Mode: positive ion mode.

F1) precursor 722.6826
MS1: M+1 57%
strong (>30%): 367.336 [C27H43+] 161.133 [C12H17+] 147.117 [C11H15+]
medium (5-30%): 285.259 [C21H33+] 215.180 [C16H23+] 203.180 [C15H23+] 189.164 [C14H21+] 175.148 [C13H19+] 173.134 163.149 [C12H19+] 159.117 [C12H15+] 149.133 [C11H17+] 137.133 [C10H17+] 135.117 [C10H15+] 133.102 [C10H13+] 123.117 [C9H15+] 121.101 111.117 [C8H15+] 109.102 [C8H13+] 107.086 [C8H11+] 95.086 [C7H11+] 81.070 [C6H9+]
Assignment: Tentatively the lipid CE 22:2 (C49H84O2, [M+NH4]+). Confidence 0.96. Observed at 677 s. Energy setting: 30.

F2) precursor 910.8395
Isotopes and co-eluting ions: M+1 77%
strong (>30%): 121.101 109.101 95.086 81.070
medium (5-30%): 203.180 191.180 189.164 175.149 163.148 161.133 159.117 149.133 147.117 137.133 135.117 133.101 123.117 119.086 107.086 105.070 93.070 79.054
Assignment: Fragments with one fitting formula: 163.148 C12H19+, 161.133 C12H17+, 159.117 C12H15+, 149.133 C11H17+, 147.117 C11H15+, 137.133 C10H17+, 135.117 C10H15+, 133.101 C10H13+, 123.117 C9H15+, 119.086 C9H11+, 109.101 C8H13+, 107.086 C8H11+, 105.070 C8H9+, 95.086 C7H11+, 93.070 C7H9+, 81.070 C6H9+, 79.054 C6H7+. Observed at 678 s. Energy setting: 30.

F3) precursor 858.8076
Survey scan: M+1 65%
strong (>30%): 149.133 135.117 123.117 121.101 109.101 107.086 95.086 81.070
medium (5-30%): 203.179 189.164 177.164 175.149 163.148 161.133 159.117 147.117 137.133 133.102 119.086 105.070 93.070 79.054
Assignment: Fragments with one fitting formula: 163.148 C12H19+, 161.133 C12H17+, 159.117 C12H15+, 149.133 C11H17+, 147.117 C11H15+, 137.133 C10H17+, 135.117 C10H15+, 133.102 C10H13+, 123.117 C9H15+, 119.086 C9H11+, 109.101 C8H13+, 107.086 C8H11+, 105.070 C8H9+, 95.086 C7H11+, 93.070 C7H9+, 81.070 C6H9+, 79.054 C6H7+. Observed at 683 s. Energy setting: 30.

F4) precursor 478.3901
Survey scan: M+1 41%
strong (>30%): 88.112 [C5H14N+]
Assignment: Ion formula probably C29H52NO4+. Class: Steroids and steroid derivatives. Confidence 0.84. Observed at 681 s. Energy setting: 30.

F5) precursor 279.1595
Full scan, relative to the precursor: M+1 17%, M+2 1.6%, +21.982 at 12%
strong (>30%): 149.024 [C8H5O3+]
Assignment: Tentatively Dibutyl phthalate, CCCCOC(=O)c1ccccc1C(=O)OCCCC or a related isomer (C16H22O4, [M+H]+). Confidence 0.58. Observed at 679 s. Energy setting: 30.
Possible structures for C16H22O4 [M+H]+ (probability): Dibutyl phthalate, CCCCOC(=O)c1ccccc1C(=O)OCCCC (0.44) | Diisobutyl phthalate, CC(C)COC(=O)c1ccccc1C(=O)OCC(C)C (0.06) | Octyl hydrogen phthalate, CCCCCCCCOC(=O)c1ccccc1C(=O)O (0.05) | not listed (0.45)

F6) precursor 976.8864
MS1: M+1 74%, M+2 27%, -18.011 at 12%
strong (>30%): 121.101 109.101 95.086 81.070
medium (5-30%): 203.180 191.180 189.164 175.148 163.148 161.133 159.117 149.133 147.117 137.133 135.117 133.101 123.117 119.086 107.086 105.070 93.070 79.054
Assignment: Fragments with one fitting formula: 163.148 C12H19+, 161.133 C12H17+, 159.117 C12H15+, 149.133 C11H17+, 147.117 C11H15+, 137.133 C10H17+, 135.117 C10H15+, 133.101 C10H13+, 123.117 C9H15+, 119.086 C9H11+, 109.101 C8H13+, 107.086 C8H11+, 105.070 C8H9+, 95.086 C7H11+, 93.070 C7H9+, 81.070 C6H9+, 79.054 C6H7+. Observed at 689 s. Energy setting: 30.

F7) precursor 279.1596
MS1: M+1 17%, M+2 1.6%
strong (>30%): 149.024 [C8H5O3+]
Assignment: Tentatively Dibutyl phthalate, CCCCOC(=O)c1ccccc1C(=O)OCCCC or a related isomer (C16H22O4, [M+H]+). Class: Benzene and substituted derivatives. Confidence 0.62. Observed at 671 s. Energy setting: 30.
Possible structures for C16H22O4 [M+H]+ (probability): Dibutyl phthalate, CCCCOC(=O)c1ccccc1C(=O)OCCCC (0.44) | Diisobutyl phthalate, CC(C)COC(=O)c1ccccc1C(=O)OCC(C)C (0.07) | Octyl hydrogen phthalate, CCCCCCCCOC(=O)c1ccccc1C(=O)O (0.05) | MEHP, CCCCC(CC)COC(=O)c1ccccc1C(=O)O (0.04) | not listed (0.40)

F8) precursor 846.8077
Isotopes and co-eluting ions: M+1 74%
strong (>30%): 149.133 [C11H17+] 121.101 109.101 [C8H13+] 107.086 [C8H11+] 95.086 [C7H11+] 81.070 [C6H9+]
medium (5-30%): 551.556 [C40H71+] 217.196 [C16H25+] 203.180 [C15H23+] 189.164 [C14H21+] 163.148 [C12H19+] 161.133 [C12H17+] 147.117 [C11H15+] 135.117 [C10H15+] 123.117 [C9H15+] 119.086 [C9H11+] 111.117 [C8H15+] 105.070 [C8H9+] 97.101 [C7H13+] 93.070 [C7H9+] 83.086 [C6H11+] 71.086 [C5H11+]
Assignment: Ion formula probably C58H104NO2+. Confidence 0.53. Observed at 678 s. Energy setting: 30.

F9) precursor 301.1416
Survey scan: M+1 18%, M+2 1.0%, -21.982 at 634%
strong (>30%): 301.142 [precursor]
weak (<5%): 245.079 [C12H14NaO4+] 219.189
Assignment: Composition C16H22NaO4+; not identified further. Confidence 0.99. Observed at 684 s. Energy setting: 30.

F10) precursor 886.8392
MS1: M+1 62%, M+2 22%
strong (>30%): 149.133 [C11H17+] 121.101 109.101 [C8H13+] 95.086 [C7H11+] 81.070 [C6H9+]
medium (5-30%): 217.196 [C16H25+] 203.180 [C15H23+] 191.180 [C14H23+] 189.164 [C14H21+] 163.148 [C12H19+] 161.133 [C12H17+] 159.117 [C12H15+] 147.117 [C11H15+] 137.132 [C10H17+] 135.117 [C10H15+] 133.101 [C10H13+] 123.117 [C9H15+] 119.086 [C9H11+] 107.086 [C8H11+] 105.070 [C8H9+] 93.070 [C7H9+] 79.054 [C6H7+]
Assignment: Ion formula probably C61H108NO2+. Confidence 0.58. Observed at 697 s. Energy setting: 30.

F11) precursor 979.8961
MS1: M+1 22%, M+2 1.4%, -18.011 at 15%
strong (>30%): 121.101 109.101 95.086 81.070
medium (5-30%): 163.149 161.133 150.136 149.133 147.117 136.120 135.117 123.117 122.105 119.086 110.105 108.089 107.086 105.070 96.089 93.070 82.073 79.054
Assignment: Fragments with one fitting formula: 161.133 C12H17+, 149.133 C11H17+, 147.117 C11H15+, 135.117 C10H15+, 123.117 C9H15+, 119.086 C9H11+, 109.101 C8H13+, 107.086 C8H11+, 105.070 C8H9+, 95.086 C7H11+, 93.070 C7H9+, 81.070 C6H9+, 79.054 C6H7+. Observed at 690 s. Energy setting: 30.

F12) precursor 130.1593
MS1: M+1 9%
strong (>30%): 130.159 [precursor] 88.112 [C5H14N+]
medium (5-30%): 74.096 [C4H12N+]
Assignment: Composition C8H20N+; not identified further. Class: Organonitrogen compounds. Confidence 1.00. Observed at 694 s. Energy setting: 30.

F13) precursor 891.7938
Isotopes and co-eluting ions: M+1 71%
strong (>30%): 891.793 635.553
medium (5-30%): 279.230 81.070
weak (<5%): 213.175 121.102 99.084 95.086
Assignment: Fragments with one fitting formula: 95.086 C7H11+, 81.070 C6H9+. Observed at 696 s. Energy setting: 30.

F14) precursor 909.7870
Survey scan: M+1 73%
strong (>30%): 909.789 [precursor]
weak (<5%): 653.548 [C41H74NaO4+] 631.567 [C41H75O4+] 627.534 625.518 [C39H70NaO4+] 605.551 599.502 [C37H68NaO4+] 577.520 [C37H69O4+] 149.133 [C11H17+] 137.133 [C10H17+] 135.117 [C10H15+] 123.117 [C9H15+] 121.101 109.101 [C8H13+] 107.086 [C8H11+] 101.092 101.083 97.101 [C7H13+] 95.086 [C7H11+] 93.070 [C7H9+] 83.086 [C6H11+] 81.070 [C6H9+]
Assignment: Ion formula probably C57H106NaO6+. Observed at 670 s. Energy setting: 30.

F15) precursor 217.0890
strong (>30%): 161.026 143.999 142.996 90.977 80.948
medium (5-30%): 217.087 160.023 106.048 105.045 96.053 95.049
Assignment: Losses from the precursor: C4H8 to 161.026. Fragments with one fitting formula: 95.049 C6H7O+. Observed at 683 s. Energy setting: 30.

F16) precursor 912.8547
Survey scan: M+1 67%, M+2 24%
strong (>30%): 149.133 [C11H17+] 121.101 109.101 [C8H13+] 95.086 [C7H11+] 81.070 [C6H9+]
medium (5-30%): 217.196 [C16H25+] 203.180 [C15H23+] 191.180 [C14H23+] 189.164 [C14H21+] 163.148 [C12H19+] 161.133 [C12H17+] 159.117 [C12H15+] 147.117 [C11H15+] 137.133 [C10H17+] 135.117 [C10H15+] 133.101 [C10H13+] 123.117 [C9H15+] 119.086 [C9H11+] 107.086 [C8H11+] 105.070 [C8H9+] 93.070 [C7H9+] 79.054 [C6H7+]
Assignment: Ion formula probably C63H110NO2+. Confidence 0.58. Observed at 696 s. Energy setting: 30.
Possible structures for C63H106O2 [M+NH4]+ (probability): CCCCCCCCC=CCCCCCCCC(=O)OCC=C(C)CCC=C(C)CCC=C(C)CCC=C(C)CCC=C(C)CCC=C(C)CCC=C(C)CCC=C(C)CCC=C(C)C (0.37) | not listed (0.63)

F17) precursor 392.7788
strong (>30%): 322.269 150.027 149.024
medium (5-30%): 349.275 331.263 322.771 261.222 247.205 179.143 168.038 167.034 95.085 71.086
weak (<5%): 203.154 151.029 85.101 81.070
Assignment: Fragments with one fitting formula: 95.085 C7H11+, 71.086 C5H11+. The spectrum may be mixed. Observed at 685 s. Energy setting: 30.

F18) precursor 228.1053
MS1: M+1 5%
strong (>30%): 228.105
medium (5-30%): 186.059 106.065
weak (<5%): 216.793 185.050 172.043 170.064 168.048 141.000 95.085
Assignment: Losses from the precursor: C3H6 to 186.059. Ranked ion formulas (unconfirmed): C11H18NO2S+ 0.75. If right, neutral C11H17NO2S, [M+H]+. Assuming C11H18NO2S+: fragment formulas: 186.059 C8H12NO2S+, 172.043 C7H10NO2S+, 170.064 C8H12NOS+, 168.048 C8H10NOS+, 141.000 C6H5O2S+, 106.065 C7H8N+, 95.085 C7H11+. Observed at 683 s. Energy setting: 30.

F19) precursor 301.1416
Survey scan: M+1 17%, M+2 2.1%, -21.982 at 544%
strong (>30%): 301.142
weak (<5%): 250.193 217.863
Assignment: Ion formula probably C16H22NaO4+. A better scan would help confirm this. Observed at 682 s. Energy setting: 30.

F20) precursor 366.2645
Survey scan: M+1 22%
strong (>30%): 88.112 [C5H14N+]
Assignment: Ion formula probably C21H36NO4+. Confidence 0.81. Observed at 670 s. Energy setting: 30.

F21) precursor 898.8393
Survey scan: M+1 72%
strong (>30%): 149.133 [C11H17+] 121.101 109.101 [C8H13+] 107.086 [C8H11+] 95.086 [C7H11+] 81.070 [C6H9+]
medium (5-30%): 203.180 [C15H23+] 189.164 [C14H21+] 175.149 [C13H19+] 163.148 [C12H19+] 161.133 [C12H17+] 159.117 [C12H15+] 147.117 [C11H15+] 137.133 [C10H17+] 135.117 [C10H15+] 133.101 [C10H13+] 123.117 [C9H15+] 119.086 [C9H11+] 105.070 [C8H9+] 93.070 [C7H9+] 83.086 [C6H11+] 79.054 [C6H7+]
Assignment: Ion formula probably C62H108NO2+. Confidence 0.50. Observed at 683 s. Energy setting: 30.

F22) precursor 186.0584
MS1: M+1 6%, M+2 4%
strong (>30%): 186.058 [precursor]
medium (5-30%): 106.065 [C7H8N+]
weak (<5%): 168.048 [C8H10NOS+] 93.057 [C6H7N+•]
Assignment: Ion formula probably C8H12NO2S+. This spectrum alone may not be enough to confirm it. Confidence 0.82. Observed at 684 s. Energy setting: 30.

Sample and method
Organism or sample type: Arabidopsis thaliana
Instrument: Thermo Q Exactive HF hybrid Orbitrap
Sample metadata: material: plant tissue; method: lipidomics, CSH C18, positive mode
Data set: Arabidopsis Nit1 knockout metabolomics
